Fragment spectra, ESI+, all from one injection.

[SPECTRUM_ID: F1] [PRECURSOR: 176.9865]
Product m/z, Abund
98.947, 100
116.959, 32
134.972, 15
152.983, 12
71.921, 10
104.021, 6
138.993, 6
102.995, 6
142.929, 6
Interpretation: Likely inorganic or metal-containing ion. Estimated probability 0.80. Retention time: 0.1 min.

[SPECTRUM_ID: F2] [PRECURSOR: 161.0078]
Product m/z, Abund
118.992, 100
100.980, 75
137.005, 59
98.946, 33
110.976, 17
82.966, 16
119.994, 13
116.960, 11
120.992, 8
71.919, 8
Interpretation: Likely inorganic or metal-containing ion. This scan alone may not settle the call. Estimated probability 0.78. Retention time: 0.2 min.

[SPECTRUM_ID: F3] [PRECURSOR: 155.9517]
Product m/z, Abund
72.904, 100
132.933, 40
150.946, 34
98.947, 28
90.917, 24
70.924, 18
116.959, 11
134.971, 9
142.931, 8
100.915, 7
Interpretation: Likely inorganic or metal-containing ion. Estimated probability 0.80. Retention time: 0.2 min.

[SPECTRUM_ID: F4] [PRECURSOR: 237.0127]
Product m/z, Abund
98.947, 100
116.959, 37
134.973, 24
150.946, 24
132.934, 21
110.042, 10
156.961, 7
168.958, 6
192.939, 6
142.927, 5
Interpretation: Likely inorganic or metal-containing ion. Estimated probability 0.80. Retention time: 0.3 min.

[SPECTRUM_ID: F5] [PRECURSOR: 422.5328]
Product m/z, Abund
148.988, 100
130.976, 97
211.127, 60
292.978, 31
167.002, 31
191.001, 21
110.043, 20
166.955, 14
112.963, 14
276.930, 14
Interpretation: Likely inorganic or metal-containing ion. Estimated probability 0.80. Retention time: 0.4 min.

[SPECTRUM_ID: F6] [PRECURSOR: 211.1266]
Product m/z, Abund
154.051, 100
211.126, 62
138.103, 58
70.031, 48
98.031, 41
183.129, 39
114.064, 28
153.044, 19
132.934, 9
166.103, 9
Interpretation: No confident match or formula. Retention time: 0.6 min.

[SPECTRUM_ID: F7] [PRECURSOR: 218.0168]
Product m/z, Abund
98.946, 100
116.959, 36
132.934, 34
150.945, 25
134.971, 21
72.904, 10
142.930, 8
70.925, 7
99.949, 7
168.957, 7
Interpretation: Likely inorganic or metal-containing ion. Estimated probability 0.80. Retention time: 0.8 min.

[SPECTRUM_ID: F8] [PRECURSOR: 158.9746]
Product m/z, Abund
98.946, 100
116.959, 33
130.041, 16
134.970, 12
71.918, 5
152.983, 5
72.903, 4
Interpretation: Likely inorganic or metal-containing ion. Estimated probability 0.80. Retention time: 0.9 min.

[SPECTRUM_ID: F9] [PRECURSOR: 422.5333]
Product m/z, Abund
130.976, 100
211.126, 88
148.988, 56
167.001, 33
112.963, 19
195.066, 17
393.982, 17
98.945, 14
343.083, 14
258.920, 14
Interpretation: Likely inorganic or metal-containing ion. Estimated probability 0.80. Retention time: 1.0 min.

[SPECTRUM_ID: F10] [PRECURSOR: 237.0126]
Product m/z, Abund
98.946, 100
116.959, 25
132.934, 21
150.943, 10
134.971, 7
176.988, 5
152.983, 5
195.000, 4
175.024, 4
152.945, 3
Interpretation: Likely inorganic or metal-containing ion. Estimated probability 0.80. Retention time: 1.1 min.

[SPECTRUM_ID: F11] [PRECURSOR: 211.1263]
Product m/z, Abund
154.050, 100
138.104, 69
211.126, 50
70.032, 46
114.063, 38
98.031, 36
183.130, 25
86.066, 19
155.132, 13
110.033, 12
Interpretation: Mass differences fit CO to 183.130. Retention time: 1.2 min.

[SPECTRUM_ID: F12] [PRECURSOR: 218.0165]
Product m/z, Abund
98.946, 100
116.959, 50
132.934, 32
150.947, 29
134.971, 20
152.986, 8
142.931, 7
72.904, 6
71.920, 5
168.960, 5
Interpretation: Likely inorganic or metal-containing ion. Estimated probability 0.80. Retention time: 1.5 min.

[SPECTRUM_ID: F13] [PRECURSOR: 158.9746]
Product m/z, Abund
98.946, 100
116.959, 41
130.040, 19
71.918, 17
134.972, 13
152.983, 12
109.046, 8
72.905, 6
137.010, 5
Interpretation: Likely inorganic or metal-containing ion. Estimated probability 0.80. Retention time: 1.6 min.

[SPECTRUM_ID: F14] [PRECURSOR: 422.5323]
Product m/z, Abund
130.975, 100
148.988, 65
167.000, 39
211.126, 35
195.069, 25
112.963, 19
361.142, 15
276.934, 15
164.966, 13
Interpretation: Likely inorganic or metal-containing ion. Estimated probability 0.80. Retention time: 1.6 min.

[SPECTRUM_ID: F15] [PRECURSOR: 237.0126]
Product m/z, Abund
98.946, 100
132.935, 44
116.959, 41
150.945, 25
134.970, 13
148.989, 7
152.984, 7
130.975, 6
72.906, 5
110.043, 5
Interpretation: Likely inorganic or metal-containing ion. Estimated probability 0.80. Retention time: 1.8 min.

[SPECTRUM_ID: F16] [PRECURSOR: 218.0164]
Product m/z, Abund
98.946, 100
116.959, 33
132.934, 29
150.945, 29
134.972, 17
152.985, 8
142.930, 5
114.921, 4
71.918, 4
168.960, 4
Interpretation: Likely inorganic or metal-containing ion. Estimated probability 0.80. Retention time: 2.0 min.

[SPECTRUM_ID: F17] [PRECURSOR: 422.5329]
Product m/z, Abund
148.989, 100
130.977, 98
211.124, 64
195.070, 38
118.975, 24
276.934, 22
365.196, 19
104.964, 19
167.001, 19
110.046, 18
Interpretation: Likely inorganic or metal-containing ion. Estimated probability 0.80. Retention time: 2.3 min.

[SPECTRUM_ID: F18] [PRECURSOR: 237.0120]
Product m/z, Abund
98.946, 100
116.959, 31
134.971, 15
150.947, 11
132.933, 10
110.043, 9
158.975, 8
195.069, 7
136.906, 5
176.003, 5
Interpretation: Likely inorganic or metal-containing ion. Estimated probability 0.80. Retention time: 2.3 min.

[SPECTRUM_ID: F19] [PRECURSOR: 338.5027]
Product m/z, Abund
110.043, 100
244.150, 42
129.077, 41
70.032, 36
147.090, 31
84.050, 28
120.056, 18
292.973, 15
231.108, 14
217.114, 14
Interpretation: Low-mass fragments fit 120.056 C6H6N3+. Retention time: 2.6 min.

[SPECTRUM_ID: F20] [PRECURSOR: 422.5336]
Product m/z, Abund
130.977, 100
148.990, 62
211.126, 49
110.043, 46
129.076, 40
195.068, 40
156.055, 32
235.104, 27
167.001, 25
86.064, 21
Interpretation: Likely inorganic or metal-containing ion. This scan alone may not settle the call. Estimated probability 0.76. Retention time: 2.9 min.

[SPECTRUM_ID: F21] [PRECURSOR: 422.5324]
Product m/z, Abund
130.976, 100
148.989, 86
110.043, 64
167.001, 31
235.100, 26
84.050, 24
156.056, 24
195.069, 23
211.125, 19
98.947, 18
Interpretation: Likely inorganic or metal-containing ion. This scan alone may not settle the call. Estimated probability 0.78. Retention time: 3.5 min.

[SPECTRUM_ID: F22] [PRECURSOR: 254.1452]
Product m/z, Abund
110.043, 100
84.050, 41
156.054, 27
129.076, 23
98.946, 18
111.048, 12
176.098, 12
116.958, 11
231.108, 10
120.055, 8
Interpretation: Mass differences fit C6H6 to 176.098. Retention time: 3.6 min.

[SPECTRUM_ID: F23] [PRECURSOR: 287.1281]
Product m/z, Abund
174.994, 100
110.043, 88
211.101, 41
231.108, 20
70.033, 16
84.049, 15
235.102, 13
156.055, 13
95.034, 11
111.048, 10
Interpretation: Mass differences fit C8H13NO5 to 84.049. Low-mass fragments fit 156.055 C9H6N3+. Retention time: 3.7 min.

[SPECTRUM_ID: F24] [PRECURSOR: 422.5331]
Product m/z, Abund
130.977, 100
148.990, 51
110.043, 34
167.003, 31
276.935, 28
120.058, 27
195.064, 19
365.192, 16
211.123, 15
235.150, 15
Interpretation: Likely inorganic or metal-containing ion. This scan alone may not settle the call. Estimated probability 0.78. Retention time: 4.1 min.

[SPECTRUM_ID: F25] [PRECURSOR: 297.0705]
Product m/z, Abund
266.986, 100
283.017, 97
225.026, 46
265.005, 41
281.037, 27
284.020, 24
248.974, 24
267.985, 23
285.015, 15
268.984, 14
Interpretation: Likely metal adduct ion. Estimated probability 0.70. Retention time: 4.7 min.

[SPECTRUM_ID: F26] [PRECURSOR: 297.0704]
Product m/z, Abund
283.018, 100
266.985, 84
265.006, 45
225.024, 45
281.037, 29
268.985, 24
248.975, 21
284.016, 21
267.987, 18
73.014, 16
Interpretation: Likely metal adduct ion. Estimated probability 0.70. Retention time: 5.2 min.

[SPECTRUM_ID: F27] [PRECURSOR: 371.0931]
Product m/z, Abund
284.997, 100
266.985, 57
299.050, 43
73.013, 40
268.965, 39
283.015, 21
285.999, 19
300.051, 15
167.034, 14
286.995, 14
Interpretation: Likely iron adduct ion: FeC14H23N2O6+. This scan alone may not settle the call. Estimated probability 0.54. Retention time: 5.2 min.

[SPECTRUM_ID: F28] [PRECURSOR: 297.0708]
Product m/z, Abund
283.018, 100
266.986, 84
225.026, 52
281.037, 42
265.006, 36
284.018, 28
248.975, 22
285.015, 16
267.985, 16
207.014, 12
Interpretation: Likely metal adduct ion. Estimated probability 0.70. Retention time: 5.7 min.

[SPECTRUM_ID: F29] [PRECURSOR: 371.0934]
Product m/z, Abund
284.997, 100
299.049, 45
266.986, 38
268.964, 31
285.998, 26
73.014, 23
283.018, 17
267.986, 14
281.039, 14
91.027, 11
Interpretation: Likely iron adduct ion: FeC14H23N2O6+. This scan alone may not settle the call. Estimated probability 0.63. Retention time: 5.7 min.

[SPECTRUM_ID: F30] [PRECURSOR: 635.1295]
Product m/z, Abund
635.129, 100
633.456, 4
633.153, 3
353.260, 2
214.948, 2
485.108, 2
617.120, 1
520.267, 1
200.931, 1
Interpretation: Likely inorganic or metal-containing ion. This scan alone may not settle the call. Estimated probability 0.78. Retention time: 5.9 min.

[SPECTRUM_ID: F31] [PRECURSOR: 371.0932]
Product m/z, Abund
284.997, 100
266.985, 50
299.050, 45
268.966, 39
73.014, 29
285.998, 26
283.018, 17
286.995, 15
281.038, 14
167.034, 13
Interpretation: Likely iron adduct ion: FeC14H23N2O6+. This scan alone may not settle the call. Estimated probability 0.64. Retention time: 6.1 min.

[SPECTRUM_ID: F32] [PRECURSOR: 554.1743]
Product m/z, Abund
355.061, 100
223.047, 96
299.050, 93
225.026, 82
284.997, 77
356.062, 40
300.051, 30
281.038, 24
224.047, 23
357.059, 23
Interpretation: Unassigned. Retention time: 6.2 min.

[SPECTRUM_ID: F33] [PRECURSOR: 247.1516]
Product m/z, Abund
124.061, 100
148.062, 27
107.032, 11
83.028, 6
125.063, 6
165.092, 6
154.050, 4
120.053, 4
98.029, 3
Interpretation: No confident match or formula. Retention time: 6.6 min.

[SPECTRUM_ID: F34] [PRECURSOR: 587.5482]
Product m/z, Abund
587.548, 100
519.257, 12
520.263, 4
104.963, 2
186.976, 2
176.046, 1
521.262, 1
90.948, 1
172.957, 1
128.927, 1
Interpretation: Likely inorganic or metal-containing ion. This scan alone may not settle the call. Estimated probability 0.78. Retention time: 7.4 min.

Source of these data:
Instrument: impact HD
Study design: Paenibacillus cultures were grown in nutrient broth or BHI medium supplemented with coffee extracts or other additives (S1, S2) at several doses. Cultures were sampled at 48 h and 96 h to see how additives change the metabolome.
Sample: run type: blank
Study: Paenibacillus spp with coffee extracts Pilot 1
